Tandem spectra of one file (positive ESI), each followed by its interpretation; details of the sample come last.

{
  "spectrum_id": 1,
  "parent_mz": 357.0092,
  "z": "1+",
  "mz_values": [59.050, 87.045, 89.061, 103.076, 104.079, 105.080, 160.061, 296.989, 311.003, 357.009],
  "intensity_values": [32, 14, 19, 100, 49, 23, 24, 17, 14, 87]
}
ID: Mass differences fit C2H4O2 to 296.989. Low-mass fragments fit 89.061 C4H9O2+, 87.045 C4H7O2+, 59.050 C3H7O+. Often a marker: 89.061 (polyethylene glycol unit); isomers are possible. It comes off at 1.6 min.

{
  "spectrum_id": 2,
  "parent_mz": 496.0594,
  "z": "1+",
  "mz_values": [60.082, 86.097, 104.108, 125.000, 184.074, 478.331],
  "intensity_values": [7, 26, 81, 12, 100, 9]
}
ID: Low-mass fragments fit 104.108 C5H14NO+, 86.097 C5H12N+, 60.082 C3H10N+. Often a marker: 104.108 (choline); isomers are possible. It comes off at 3.8 min.

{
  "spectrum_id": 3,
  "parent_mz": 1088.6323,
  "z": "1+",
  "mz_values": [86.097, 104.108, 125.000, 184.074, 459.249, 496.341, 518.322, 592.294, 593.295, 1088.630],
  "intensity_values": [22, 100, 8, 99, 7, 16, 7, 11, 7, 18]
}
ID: Low-mass fragments fit 104.108 C5H14NO+, 86.097 C5H12N+. Often a marker: 104.108 (choline); isomers are possible. It comes off at 3.8 min.

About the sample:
Organism or sample type: Homo sapiens
Instrument: Q-Exactive
Preparation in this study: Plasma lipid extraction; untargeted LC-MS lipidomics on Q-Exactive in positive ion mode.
Run details: method: positive mode LC-MS, Q-Exactive; material: plasma; clinical group: normal control
Data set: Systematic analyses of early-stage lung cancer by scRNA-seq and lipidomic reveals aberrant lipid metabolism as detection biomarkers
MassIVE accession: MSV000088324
